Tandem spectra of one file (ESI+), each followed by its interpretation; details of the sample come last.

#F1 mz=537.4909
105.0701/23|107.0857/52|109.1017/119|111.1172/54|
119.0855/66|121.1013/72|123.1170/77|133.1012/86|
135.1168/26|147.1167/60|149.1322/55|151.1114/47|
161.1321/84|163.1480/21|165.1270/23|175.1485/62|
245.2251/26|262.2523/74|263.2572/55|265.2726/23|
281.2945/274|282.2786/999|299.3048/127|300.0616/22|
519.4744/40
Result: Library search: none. Formula: undetermined. Low-mass fragments fit 161.1321 C12H17+, 149.1322 C11H17+, 147.1167 C11H15+, 133.1012 C10H13+, 123.1170 C9H15+, 119.0855 C9H11+, 111.1172 C8H15+, 109.1017 C8H13+, 107.0857 C8H11+. Observed at 508 s.

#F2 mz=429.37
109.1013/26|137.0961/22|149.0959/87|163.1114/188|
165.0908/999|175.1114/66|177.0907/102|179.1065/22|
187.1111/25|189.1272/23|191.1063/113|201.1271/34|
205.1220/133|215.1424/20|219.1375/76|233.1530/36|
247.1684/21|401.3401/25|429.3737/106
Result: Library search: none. Formula: undetermined. Low-mass fragments fit 163.1114 C11H15O+, 149.0959 C10H13O+. Observed at 514 s.

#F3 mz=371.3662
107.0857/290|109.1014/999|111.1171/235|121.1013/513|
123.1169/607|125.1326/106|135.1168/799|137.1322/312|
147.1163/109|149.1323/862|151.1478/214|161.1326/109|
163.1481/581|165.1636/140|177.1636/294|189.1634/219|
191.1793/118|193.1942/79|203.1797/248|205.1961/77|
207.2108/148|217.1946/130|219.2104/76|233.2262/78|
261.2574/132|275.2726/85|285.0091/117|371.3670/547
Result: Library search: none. Formula: undetermined. Low-mass fragments fit 165.1636 C12H21+, 163.1481 C12H19+, 161.1326 C12H17+, 151.1478 C11H19+, 149.1323 C11H17+, 147.1163 C11H15+, 137.1322 C10H17+, 135.1168 C10H15+, 125.1326 C9H17+, 123.1169 C9H15+, 111.1171 C8H15+, 109.1014 C8H13+, 107.0857 C8H11+. Observed at 520 s.

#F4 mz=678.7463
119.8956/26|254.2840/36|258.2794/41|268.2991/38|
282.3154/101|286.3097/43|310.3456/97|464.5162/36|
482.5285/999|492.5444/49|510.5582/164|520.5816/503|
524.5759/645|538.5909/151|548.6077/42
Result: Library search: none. Formula: undetermined. Observed at 567 s.

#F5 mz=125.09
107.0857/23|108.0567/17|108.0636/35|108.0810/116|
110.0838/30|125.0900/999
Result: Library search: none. Formula: undetermined. Observed at 602 s.

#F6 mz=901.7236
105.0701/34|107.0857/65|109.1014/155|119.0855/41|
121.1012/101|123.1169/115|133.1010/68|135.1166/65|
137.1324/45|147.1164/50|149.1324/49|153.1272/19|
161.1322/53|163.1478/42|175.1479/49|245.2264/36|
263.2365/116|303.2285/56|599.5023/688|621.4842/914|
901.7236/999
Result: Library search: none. Formula: undetermined. Low-mass fragments fit 161.1322 C12H17+, 149.1324 C11H17+, 147.1164 C11H15+, 135.1166 C10H15+, 133.1010 C10H13+, 123.1169 C9H15+, 109.1014 C8H13+, 107.0857 C8H11+. Observed at 673 s.

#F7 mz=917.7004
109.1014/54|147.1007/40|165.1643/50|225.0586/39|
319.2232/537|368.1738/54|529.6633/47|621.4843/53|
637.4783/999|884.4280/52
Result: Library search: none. Formula: undetermined. Low-mass fragments fit 165.1643 C12H21+, 109.1014 C8H13+. Observed at 674 s.

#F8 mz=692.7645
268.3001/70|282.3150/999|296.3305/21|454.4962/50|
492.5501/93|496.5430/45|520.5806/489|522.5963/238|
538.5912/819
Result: Likely inorganic or metal-containing ion. Observed at 682 s.

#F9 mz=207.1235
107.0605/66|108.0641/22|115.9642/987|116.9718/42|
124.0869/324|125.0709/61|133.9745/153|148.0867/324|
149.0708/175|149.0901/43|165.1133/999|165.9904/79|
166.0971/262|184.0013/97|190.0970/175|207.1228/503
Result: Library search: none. Formula: undetermined. Low-mass fragments fit 166.0971 C8H12N3O+, 165.1133 C8H13N4+, 148.0867 C8H10N3+, 125.0709 C6H9N2O+, 124.0869 C6H10N3+, 107.0605 C6H7N2+. Observed at 692 s.

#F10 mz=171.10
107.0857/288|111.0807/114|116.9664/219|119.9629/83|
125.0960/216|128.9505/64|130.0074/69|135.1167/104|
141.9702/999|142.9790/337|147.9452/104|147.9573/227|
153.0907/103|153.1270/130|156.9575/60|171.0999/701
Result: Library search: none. Formula: undetermined. Low-mass fragments fit 125.0960 C8H13O+, 111.0807 C7H11O+, 107.0857 C8H11+. Observed at 712 s.

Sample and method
Listed for the study as a whole: Homo sapiens, Felis catus
Instrument: qExactive
Extract: 70% methanol swab extract
Method: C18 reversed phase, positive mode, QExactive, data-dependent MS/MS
Data set: Fermentation Festival Samples GNPS
